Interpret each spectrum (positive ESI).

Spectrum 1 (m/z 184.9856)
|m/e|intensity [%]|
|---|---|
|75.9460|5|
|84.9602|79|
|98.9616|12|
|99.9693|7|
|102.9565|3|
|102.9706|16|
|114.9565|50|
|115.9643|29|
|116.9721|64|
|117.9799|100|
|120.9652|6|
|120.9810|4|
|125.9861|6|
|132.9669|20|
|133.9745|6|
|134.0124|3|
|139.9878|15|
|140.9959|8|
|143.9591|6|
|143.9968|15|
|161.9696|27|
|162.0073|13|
Likely inorganic or metal-containing ion. Confidence 0.80. RT 4.9 min.

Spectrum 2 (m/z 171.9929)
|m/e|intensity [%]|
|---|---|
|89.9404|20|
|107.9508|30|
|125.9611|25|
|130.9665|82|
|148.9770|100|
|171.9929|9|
Likely inorganic or metal-containing ion. Confidence 0.80. RT 5.0 min.

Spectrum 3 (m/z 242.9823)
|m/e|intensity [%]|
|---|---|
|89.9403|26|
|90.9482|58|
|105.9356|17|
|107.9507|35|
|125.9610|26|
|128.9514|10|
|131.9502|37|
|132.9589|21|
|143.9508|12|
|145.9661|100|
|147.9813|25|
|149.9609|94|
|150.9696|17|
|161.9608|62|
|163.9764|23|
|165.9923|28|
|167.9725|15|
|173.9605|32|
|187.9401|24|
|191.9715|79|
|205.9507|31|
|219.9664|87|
Likely inorganic or metal-containing ion. Confidence 0.80. RT 4.9 min.

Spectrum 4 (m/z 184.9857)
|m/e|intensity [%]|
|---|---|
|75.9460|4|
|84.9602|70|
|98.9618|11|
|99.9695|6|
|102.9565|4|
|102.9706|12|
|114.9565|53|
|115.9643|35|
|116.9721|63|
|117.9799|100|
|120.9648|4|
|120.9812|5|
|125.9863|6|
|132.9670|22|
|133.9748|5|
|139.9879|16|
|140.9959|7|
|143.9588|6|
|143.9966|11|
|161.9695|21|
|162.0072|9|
Likely inorganic or metal-containing ion. Confidence 0.80. RT 5.0 min.

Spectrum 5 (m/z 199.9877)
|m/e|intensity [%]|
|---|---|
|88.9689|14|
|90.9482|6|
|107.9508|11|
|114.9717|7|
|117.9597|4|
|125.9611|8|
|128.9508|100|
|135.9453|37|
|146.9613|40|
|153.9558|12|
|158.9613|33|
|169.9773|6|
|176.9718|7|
Likely inorganic or metal-containing ion. Confidence 0.80. RT 5.0 min.

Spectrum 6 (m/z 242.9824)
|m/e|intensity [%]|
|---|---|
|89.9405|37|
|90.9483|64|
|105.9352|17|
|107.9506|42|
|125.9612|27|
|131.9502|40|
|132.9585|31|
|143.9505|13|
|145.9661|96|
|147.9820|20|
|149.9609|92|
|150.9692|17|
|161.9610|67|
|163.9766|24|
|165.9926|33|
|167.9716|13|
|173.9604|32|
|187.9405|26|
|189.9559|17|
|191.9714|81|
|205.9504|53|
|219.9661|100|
Likely inorganic or metal-containing ion. Confidence 0.80. RT 5.0 min.

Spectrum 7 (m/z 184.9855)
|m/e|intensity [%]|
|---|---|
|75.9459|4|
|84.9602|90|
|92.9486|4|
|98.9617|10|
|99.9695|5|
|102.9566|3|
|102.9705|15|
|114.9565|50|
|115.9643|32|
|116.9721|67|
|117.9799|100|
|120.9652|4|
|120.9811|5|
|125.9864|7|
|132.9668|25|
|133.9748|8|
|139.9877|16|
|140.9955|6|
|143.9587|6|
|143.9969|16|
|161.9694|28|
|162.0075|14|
Likely inorganic or metal-containing ion. Confidence 0.80. RT 4.8 min.

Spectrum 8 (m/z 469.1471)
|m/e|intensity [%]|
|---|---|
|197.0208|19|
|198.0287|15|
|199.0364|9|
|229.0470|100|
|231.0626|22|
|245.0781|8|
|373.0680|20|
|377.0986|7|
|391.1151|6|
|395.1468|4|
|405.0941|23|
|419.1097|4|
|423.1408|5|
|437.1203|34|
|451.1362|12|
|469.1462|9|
Mass differences fit H2O to 451.1362. Formula candidates: C23H26NaO9+, score 0.60. If right, neutral C23H26O9, [M+Na]+. Assuming C23H26NaO9+: fragment formulas: 451.1362 C23H24NaO8+, 437.1203 C22H22NaO8+, 423.1408 C22H24NaO7+, 395.1468 C21H24NaO6+, 391.1151 C21H20NaO6+, 245.0781 C12H14NaO4+, 231.0626 C11H12NaO4+, 229.0470 C11H10NaO4+, 199.0364 C10H8NaO3+, 197.0208 C10H6NaO3+. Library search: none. RT 4.9 min.

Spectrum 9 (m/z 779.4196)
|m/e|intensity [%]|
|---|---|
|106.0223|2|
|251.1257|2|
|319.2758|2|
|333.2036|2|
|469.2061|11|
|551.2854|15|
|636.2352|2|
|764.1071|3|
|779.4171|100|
Tentative composition C39H64NaO14+. This scan alone may not settle the call. Confidence 0.70. RT 4.8 min.
Peak assignments: 779.4171 C39H64NaO14+ precursor; 551.2854 C29H43O10+; 333.2036 C18H30NaO4+; 251.1257 C12H20NaO4+

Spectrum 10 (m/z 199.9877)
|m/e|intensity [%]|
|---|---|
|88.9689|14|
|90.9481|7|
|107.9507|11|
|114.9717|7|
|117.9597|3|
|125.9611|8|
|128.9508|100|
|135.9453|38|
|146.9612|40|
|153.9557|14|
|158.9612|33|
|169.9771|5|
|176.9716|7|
Likely inorganic or metal-containing ion. Confidence 0.80. RT 4.9 min.

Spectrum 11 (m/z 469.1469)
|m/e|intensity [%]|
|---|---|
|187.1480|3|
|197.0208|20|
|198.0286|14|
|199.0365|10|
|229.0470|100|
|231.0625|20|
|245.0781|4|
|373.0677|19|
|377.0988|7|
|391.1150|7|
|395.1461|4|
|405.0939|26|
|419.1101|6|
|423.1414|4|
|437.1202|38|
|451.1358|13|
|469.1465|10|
Tentative composition C23H26NaO9+. May be an in-source fragment. Confidence 0.78. RT 4.9 min.
Peak assignments: 469.1465 C23H26NaO9+ precursor; 451.1358 C23H24NaO8+ (H2O lost); 437.1202 C22H22NaO8+ (CH4O lost); 391.1150 C21H20NaO6+ (C2H6O3 lost); 377.0988 C20H18NaO6+ (C3H8O3 lost); 245.0781 C12H14NaO4+; 231.0625 C11H12NaO4+; 229.0470 C11H10NaO4+; 199.0365 C10H8NaO3+; 198.0286 C10H7NaO3+•; 197.0208 C10H6NaO3+

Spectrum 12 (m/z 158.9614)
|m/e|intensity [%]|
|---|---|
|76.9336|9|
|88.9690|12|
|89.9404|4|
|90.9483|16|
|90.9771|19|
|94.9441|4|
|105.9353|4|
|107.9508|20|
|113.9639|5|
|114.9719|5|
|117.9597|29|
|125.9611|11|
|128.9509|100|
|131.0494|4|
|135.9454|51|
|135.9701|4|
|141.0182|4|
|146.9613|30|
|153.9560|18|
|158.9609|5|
Likely inorganic or metal-containing ion. Confidence 0.80. RT 5.0 min.

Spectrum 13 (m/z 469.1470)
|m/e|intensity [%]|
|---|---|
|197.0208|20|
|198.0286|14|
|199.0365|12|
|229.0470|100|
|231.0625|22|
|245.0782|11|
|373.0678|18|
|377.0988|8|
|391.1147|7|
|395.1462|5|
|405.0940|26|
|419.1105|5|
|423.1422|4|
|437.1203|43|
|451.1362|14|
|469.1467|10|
Mass differences fit H2O to 451.1362. Formula candidates: C23H26NaO9+, score 0.77. If right, neutral C23H26O9, [M+Na]+. Assuming C23H26NaO9+: peaks explained: 451.1362 C23H24NaO8+, 437.1203 C22H22NaO8+, 395.1462 C21H24NaO6+, 391.1147 C21H20NaO6+, 377.0988 C20H18NaO6+, 245.0782 C12H14NaO4+, 231.0625 C11H12NaO4+, 229.0470 C11H10NaO4+, 199.0365 C10H8NaO3+, 197.0208 C10H6NaO3+. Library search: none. RT 5.0 min.

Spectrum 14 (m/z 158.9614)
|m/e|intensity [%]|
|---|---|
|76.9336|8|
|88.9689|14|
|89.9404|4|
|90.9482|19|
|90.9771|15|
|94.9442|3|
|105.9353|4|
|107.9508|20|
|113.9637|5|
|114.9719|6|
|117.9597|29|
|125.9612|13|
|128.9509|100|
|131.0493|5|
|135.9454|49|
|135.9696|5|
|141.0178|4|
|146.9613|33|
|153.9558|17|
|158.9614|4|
Likely inorganic or metal-containing ion. Confidence 0.80. RT 4.9 min.

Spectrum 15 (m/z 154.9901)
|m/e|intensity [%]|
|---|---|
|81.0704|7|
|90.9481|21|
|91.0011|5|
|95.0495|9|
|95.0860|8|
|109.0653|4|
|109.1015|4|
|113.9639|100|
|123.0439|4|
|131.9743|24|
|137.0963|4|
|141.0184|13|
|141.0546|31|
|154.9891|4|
Likely iron adduct ion: FeC4H7N2O+. Confidence 0.86. RT 5.0 min.

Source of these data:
Organism: Stachytarpheta cayennensis
MS platform: Q Exactive
Run details: latitude and longitude as deposited: 21.62 N, 158.01 W; extract: methanol-water (4:1); method: C18 reverse phase, positive mode, Q Exactive; material: plant
Study: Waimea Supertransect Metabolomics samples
